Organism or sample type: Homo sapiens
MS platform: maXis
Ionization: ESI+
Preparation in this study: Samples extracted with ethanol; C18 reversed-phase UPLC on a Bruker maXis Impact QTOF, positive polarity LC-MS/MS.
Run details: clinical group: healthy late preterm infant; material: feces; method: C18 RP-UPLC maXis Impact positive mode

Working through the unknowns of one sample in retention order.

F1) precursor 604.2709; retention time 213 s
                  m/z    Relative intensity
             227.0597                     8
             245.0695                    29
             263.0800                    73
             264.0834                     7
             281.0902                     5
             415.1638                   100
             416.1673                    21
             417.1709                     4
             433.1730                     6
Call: C30H39N5NaO7+; most likely C30H39N5O7 as [M+Na]+. No structure assigned. Another ion of the same compound would help confirm this. Estimated probability 0.71.

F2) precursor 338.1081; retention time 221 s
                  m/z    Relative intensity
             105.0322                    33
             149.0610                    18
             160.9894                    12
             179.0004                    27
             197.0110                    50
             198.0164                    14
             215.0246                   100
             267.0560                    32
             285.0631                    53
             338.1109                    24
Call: Ion formula probably C18H18NaO5+. What was isolated is the M+1 isotope of that ion.

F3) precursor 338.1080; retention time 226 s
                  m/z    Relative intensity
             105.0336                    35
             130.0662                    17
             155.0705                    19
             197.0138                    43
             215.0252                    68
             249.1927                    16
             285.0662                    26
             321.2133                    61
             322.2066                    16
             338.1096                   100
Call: Ion formula probably C18H18NaO5+. What was isolated is the M+1 isotope of that ion.

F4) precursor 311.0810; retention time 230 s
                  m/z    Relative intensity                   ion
              92.0492                    18 C6H6N+ (*c1ccc(N)cc1)
             108.0441                    34             C6H6NO+
             154.0611                    10 C6H8N3O2+ (*Nc1cc(OC)nc(OC)n1)
             155.0686                     8
             156.0114                    43 C6H6NO2S+ (*S(=O)(=O)c1ccc(N)cc1)
             156.0768                   100 C6H10N3O2+ (*Nc1cc(OC)nc(OC)n1)
             173.0583                     7
             218.0231                     9 C6H8N3O4S+ (*S(=O)(=O)Nc1cc(OC)nc(OC)n1)
             245.1035                    13 C12H13N4O2+ loss of H2O2S
             311.0810                    22 C12H15N4O4S+ precursor
Call: [M+H]+ of C12H14N4O4S, probably Sulfadimethoxine, COc1cc(NS(=O)(=O)c2ccc(N)cc2)nc(OC)n1. Class: Benzene and substituted derivatives. Estimated probability 0.79.
Candidates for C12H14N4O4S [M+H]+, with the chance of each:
Sulfadimethoxine, COc1cc(NS(=O)(=O)c2ccc(N)cc2)nc(OC)n1 (0.79)
sulphamoprine, COc1cc(OC)nc(NS(=O)(=O)c2ccc(N)cc2)n1 (0.09)
Sulfadoxine, COc1ncnc(NS(=O)(=O)c2ccc(N)cc2)c1OC (0.05)
not listed (0.07)

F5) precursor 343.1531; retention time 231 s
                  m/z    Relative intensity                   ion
             105.0337                   100              C7H5O+
             106.0365                     8
             119.0835                     4
             163.0754                    95           C10H11O2+
             164.0780                    13
             181.0507                     6             C9H9O4+
             215.0204                     9
             341.2686                     5
Call: C20H23O5+; most likely C20H22O5 as [M+H]+. No structure assigned. This scan alone may not settle the call. Estimated probability 0.90.
Candidates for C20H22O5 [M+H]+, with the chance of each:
Di(propylene glycol) dibenzoate, CC(COCC(C)OC(=O)c1ccccc1)OC(=O)c1ccccc1 (0.20)
3-(3-benzoyloxypropoxy)propyl benzoate, O=C(OCCCOCCCOC(=O)c1ccccc1)c1ccccc1 (0.07)
not listed (0.73)

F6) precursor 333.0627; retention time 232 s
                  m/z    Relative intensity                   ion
             105.0330                    25
             149.0594                   100             C9H9O2+
             150.0628                     8
             333.0634                    34 C12H14N4NaO4S+ precursor
Call: [M+Na]+ of C12H14N4O4S, probably Sulfadimethoxine, COc1cc(NS(=O)(=O)c2ccc(N)cc2)nc(OC)n1. Class: Benzene and substituted derivatives. Another ion of the same compound would help confirm this. Estimated probability 0.74.

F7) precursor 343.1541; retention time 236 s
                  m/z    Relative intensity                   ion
             105.0335                    95              C7H5O+
             149.0604                     4             C9H9O2+
             163.0752                   100           C10H11O2+
             164.0783                    13
             181.0500                     5             C9H9O4+
             215.0203                     5
             215.0795                     8
             285.0634                     6
Call: [M+H]+ of C20H22O5; best candidate, uncertain: Di(propylene glycol) dibenzoate, CC(COCC(C)OC(=O)c1ccccc1)OC(=O)c1ccccc1. Class: Benzene and substituted derivatives. Estimated probability 0.60.
Candidates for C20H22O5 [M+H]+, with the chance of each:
Di(propylene glycol) dibenzoate, CC(COCC(C)OC(=O)c1ccccc1)OC(=O)c1ccccc1 (0.60)
2-(2-benzoyloxypropoxy)propyl benzoate, CC(COC(=O)c1ccccc1)OCC(C)OC(=O)c1ccccc1 (0.11)
3-(3-benzoyloxypropoxy)propyl benzoate, O=C(OCCCOCCCOC(=O)c1ccccc1)c1ccccc1 (0.10)
2-(1-benzoyloxypropan-2-yloxy)propyl benzoate, CC(COC(=O)c1ccccc1)OC(C)COC(=O)c1ccccc1 (0.09)
not listed (0.10)

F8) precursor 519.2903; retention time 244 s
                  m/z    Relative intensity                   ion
              84.0807                    27             C5H10N+
             128.0707                    26           C6H10NO2+
             164.1075                    28           C10H14NO+
             176.1072                    21           C11H14NO+
             225.1228                    22         C11H17N2O3+
             435.2475                   100 C23H35N2O6+ loss of CH8O4
             436.2528                    22
             447.2448                    20 C24H35N2O6+ loss of H8O4
             465.2608                    42 C24H37N2O7+ loss of 3 H2O
             501.2801                    18 C24H41N2O9+ loss of H2O
Call: C24H43N2O10+; most likely C24H42N2O10 as [M+H]+. No structure assigned. Estimated probability 0.75.

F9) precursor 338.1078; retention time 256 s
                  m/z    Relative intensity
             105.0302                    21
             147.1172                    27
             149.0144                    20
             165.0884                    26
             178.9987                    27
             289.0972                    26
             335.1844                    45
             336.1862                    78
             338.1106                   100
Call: Ion formula probably C18H18NaO5+. What was isolated is the M+1 isotope of that ion.

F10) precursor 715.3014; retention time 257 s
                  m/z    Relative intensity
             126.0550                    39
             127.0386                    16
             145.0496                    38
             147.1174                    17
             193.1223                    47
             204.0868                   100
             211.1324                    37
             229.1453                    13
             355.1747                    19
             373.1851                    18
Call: No confident match or formula.

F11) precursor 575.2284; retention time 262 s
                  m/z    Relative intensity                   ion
             149.0600                     8             C9H9O2+
             261.1090                    24         C13H18NaO4+
             337.1042                    40
             338.1046                    11
             365.1355                    71
             366.1383                    16
             395.1747                     9
             487.1629                     7
             515.2090                     7
             575.2302                   100 C31H36NaO9+ precursor
Call: C31H36NaO9+; most likely C31H36O9 as [M+Na]+. No structure assigned. Estimated probability 0.78.

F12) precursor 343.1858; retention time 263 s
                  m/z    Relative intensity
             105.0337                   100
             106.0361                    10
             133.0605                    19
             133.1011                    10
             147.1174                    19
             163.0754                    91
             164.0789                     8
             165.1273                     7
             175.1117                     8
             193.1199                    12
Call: Tentative formulas, best first: C16H27N2O6+, score 0.12.

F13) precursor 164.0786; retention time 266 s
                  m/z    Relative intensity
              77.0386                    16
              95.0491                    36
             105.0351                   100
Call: Composition C10H11O2+; not identified further. What was isolated is the M+1 isotope of that ion. Estimated probability 0.97.

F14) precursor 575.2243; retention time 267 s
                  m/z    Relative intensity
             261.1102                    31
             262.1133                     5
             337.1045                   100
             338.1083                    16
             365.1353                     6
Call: Ion formula probably C31H36NaO9+. Estimated probability 0.60.

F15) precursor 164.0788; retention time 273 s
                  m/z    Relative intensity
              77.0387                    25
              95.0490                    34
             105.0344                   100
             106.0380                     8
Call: Composition C10H11O2+; not identified further. What was isolated is the M+1 isotope of that ion. Estimated probability 0.97.

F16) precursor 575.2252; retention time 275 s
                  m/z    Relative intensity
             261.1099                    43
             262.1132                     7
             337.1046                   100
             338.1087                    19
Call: Ion formula probably C31H36NaO9+. Estimated probability 0.60.

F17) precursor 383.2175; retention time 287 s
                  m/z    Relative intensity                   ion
              70.0650                    13              C4H8N+
             109.1002                    17              C8H13+
             116.0703                   100           C5H10NO2+
             166.0860                    10           C9H12NO2+
             173.0921                    38          C7H13N2O3+
             222.1462                    43
             229.1079                    13           C11H17O5+
             230.1141                    17
             231.1264                    13
             250.1445                    12          C14H20NO3+
Call: C19H31N2O6+; most likely C19H30N2O6 as [M+H]+. No structure assigned. Class: Carboxylic acids and derivatives. Estimated probability 0.85.

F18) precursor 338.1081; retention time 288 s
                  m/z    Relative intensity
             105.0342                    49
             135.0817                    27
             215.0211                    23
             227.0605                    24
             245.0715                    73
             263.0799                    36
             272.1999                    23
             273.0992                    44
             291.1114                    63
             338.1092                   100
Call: Ion formula probably C18H18NaO5+. What was isolated is the M+1 isotope of that ion.

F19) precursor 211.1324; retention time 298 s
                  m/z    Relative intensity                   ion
              77.0402                     7               C6H5+
              83.0495                     6              C5H7O+
              91.0570                     7
              95.0500                    16              C6H7O+
             105.0336                   100              C7H5O+
             105.0717                     4               C8H9+
             106.0383                     9
             149.0597                    44 C9H9O2+ loss of C3H10O
Call: C12H19O3+; most likely C12H18O3 as [M+H]+. No structure assigned. Estimated probability 0.85.

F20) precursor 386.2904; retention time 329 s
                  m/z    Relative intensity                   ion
              81.0706                    19               C6H9+
              83.0851                    12              C6H11+
              85.0285                     8             C4H5O2+
              95.0857                    66              C7H11+
             109.1010                    65              C8H13+
             123.1171                    22              C9H15+
             144.1018                    22           C7H14NO2+
             165.1641                    28             C12H21+
             183.1744                    42            C12H23O+
             386.2902                   100 C21H40NO5+ precursor
Call: C21H40NO5+; most likely C21H39NO5 as [M+H]+. No structure assigned. Estimated probability 0.85.

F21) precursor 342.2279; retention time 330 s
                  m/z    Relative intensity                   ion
              86.0962                    34             C5H12N+
             105.0333                    92              C7H5O+
             132.1030                    17           C6H14NO2+
             133.1015                    24             C10H13+
             147.1172                    40             C11H15+
             163.0749                   100           C10H11O2+
             165.1267                    19            C11H17O+
             193.1220                    46           C12H17O2+
             210.1486                    27          C12H20NO2+
             278.2127                    31 C17H28NO2+ loss of CH2O2 + H2O
Call: Ion formula probably C18H32NO5+. Estimated probability 0.54.

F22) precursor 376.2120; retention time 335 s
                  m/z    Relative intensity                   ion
             120.0806                   100             C8H10N+
             121.0835                    11
             133.1029                    15             C10H13+
             146.0609                    17             C9H8NO+
             147.1163                    30             C11H15+
             149.0598                    31             C9H9O2+
             166.0846                    21           C9H12NO2+
             193.1214                    14           C12H17O2+
             256.1342                    12          C16H18NO2+
             312.1971                    29 C20H26NO2+ loss of CH2O2 + H2O
Call: C21H30NO5+; most likely C21H29NO5 as [M+H]+. No structure assigned. Class: Carboxylic acids and derivatives. Estimated probability 0.83.

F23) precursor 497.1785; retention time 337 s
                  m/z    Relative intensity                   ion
             131.0042                     4
             149.0598                     8             C9H9O2+
             189.1268                     5
             215.0244                     7
             233.0773                     7         C11H14NaO4+
             247.0830                     5           C10H15O7+
             261.1048                     9
             381.0930                    10         C19H18NaO7+
             382.1013                     4
             497.1782                   100 C25H30NaO9+ precursor
Call: C25H30NaO9+; most likely C25H30O9 as [M+Na]+. No structure assigned. Class: Benzene and substituted derivatives. Estimated probability 0.85.

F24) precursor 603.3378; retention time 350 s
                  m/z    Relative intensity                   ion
             125.0951                    46             C8H13O+
             153.0905                    19            C9H13O2+
             171.1007                    33            C9H15O3+
             189.1121                    49            C9H17O4+
             227.1283                   100           C12H19O4+
             365.1376                    26
             397.2211                    56           C21H33O7+
             398.2286                    16
             415.2325                    59           C21H35O8+
             585.3251                    15 C30H49O11+ loss of H2O
Call: Ion formula probably C30H51O12+.

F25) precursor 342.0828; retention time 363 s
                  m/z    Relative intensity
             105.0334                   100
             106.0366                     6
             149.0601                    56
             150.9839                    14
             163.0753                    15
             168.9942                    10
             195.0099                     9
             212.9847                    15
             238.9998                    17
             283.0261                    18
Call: Reads as calcium adduct ion (CaC17H19N2OCl+). Estimated probability 0.55.

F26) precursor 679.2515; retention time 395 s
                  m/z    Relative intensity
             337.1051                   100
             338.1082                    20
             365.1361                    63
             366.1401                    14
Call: C38H40NaO10+; most likely C19H20O5 as [2M+Na]+. No structure assigned. Another ion of the same compound would help confirm this. Estimated probability 0.76.

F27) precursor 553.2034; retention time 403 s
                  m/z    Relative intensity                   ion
             105.0335                    14              C7H5O+
             149.0597                   100             C9H9O2+
             150.0635                    14
             193.0844                     9
             333.0937                    10
             365.1366                     5
             553.2030                    87 C28H34NaO10+ precursor
Call: C28H34NaO10+; most likely C28H34O10 as [M+Na]+. No structure assigned. Estimated probability 0.74.
Candidates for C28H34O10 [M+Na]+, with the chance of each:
bis[2-(2-benzoyloxyethoxy)ethyl] hexanedioate, O=C(CCCCC(=O)OCCOCCOC(=O)c1ccccc1)OCCOCCOC(=O)c1ccccc1 (0.30)
not listed (0.70)

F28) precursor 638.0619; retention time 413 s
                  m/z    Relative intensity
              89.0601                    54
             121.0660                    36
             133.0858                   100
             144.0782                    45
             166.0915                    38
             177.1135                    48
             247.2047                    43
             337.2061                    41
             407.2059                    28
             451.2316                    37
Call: Fragments with one fitting formula: 89.0601 C4H9O2+. Often a marker: 89.0601 (polyethylene glycol unit); isomers are possible.

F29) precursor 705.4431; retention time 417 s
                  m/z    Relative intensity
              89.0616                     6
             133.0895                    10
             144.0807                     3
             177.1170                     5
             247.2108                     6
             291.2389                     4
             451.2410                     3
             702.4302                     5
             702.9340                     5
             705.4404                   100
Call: Unassigned.

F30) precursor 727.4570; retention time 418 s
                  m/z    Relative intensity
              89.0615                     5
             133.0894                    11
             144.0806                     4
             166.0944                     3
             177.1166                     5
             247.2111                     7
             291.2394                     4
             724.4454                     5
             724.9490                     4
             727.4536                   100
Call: Ion formula probably C37H68NaO12+. Another ion of the same compound would help confirm this.
